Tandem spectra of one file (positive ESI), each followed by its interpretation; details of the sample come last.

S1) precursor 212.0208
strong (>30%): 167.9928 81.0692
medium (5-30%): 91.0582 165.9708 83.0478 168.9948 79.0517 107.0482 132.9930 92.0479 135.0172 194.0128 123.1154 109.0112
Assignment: C9H10NOS2+; most likely C9H9NOS2 as [M+H]+. No structure assigned. (p = 0.87). Elutes at 171 s.
Peaks: 167.9928 = C7H6NS2+ loss of C2H4O | 109.0112 = C6H5S+ | 107.0482 = C7H7O+ | 83.0478 = C5H7O+ | 81.0692 = C6H9+
Structure candidates for C9H9NOS2 [M+H]+, most likely first: 2-(1,3-benzothiazol-2-ylsulfanyl)ethanol, OCCSc1nc2ccccc2s1: 0.34 | 1-(1,3-benzothiazol-2-ylsulfanyl)ethanol, CC(O)Sc1nc2ccccc2s1: 0.10 | something else: 0.56

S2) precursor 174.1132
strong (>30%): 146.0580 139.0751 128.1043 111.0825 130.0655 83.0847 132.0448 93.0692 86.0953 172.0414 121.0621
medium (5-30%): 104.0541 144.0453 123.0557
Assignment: C8H16NO3+; most likely C8H15NO3 as [M+H]+. No structure assigned. Some main peaks are unassigned, so the spectrum may be mixed. Elutes at 146 s.

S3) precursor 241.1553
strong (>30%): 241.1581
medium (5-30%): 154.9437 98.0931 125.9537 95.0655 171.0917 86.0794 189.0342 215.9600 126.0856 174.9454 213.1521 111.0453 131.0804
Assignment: By mass alone: 131.0804 C5H11N2O2+. No confident formula. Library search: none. Elutes at 136 s.

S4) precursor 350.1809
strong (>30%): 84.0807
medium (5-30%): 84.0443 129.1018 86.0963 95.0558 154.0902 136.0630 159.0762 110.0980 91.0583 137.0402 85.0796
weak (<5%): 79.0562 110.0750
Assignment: By mass alone: 110.0980 C7H12N+, 86.0963 C5H12N+, 84.0807 C5H10N+. No confident formula. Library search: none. Elutes at 137 s.

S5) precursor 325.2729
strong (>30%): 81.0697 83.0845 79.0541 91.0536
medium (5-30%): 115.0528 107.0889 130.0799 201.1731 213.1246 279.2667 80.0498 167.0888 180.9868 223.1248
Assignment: Ion formula probably C20H37O3+. (p = 0.59). Elutes at 240 s.
Peaks: 279.2667 = C19H35O+ loss of CH2O2 | 115.0528 = C9H7+ | 91.0536 = C7H7+ | 83.0845 = C6H11+ | 81.0697 = C6H9+ | 79.0541 = C6H7+

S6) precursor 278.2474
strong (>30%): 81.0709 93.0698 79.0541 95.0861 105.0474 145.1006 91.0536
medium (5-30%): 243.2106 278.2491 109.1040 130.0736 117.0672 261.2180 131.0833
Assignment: A weak lead: FA 18:3 amide, C18H31NO, [M+H]+. (p = 0.58). Elutes at 181 s.
Peaks: 278.2491 = precursor | 243.2106 = C18H27+ loss of H2O + NH3 | 145.1006 = C11H13+ | 95.0861 = C7H11+ | 93.0698 = C7H9+ | 91.0536 = C7H7+ | 81.0709 = C6H9+ | 79.0541 = C6H7+

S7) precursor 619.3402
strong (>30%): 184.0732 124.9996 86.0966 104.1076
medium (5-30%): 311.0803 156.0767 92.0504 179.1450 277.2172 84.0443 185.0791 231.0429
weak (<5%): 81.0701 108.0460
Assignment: By mass alone: 104.1076 C5H14NO+, 92.0504 C6H6N+, 86.0966 C5H12N+. No confident formula. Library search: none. Elutes at 164 s.

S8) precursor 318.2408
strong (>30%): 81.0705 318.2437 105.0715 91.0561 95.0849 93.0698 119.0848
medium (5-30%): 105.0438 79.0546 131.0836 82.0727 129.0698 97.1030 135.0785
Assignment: Ion formula probably C20H32NO2+. Elutes at 214 s.

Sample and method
Organism: Mus musculus
Acquired on: maXis
Material: heart tissue
Health: uninfected control
Title: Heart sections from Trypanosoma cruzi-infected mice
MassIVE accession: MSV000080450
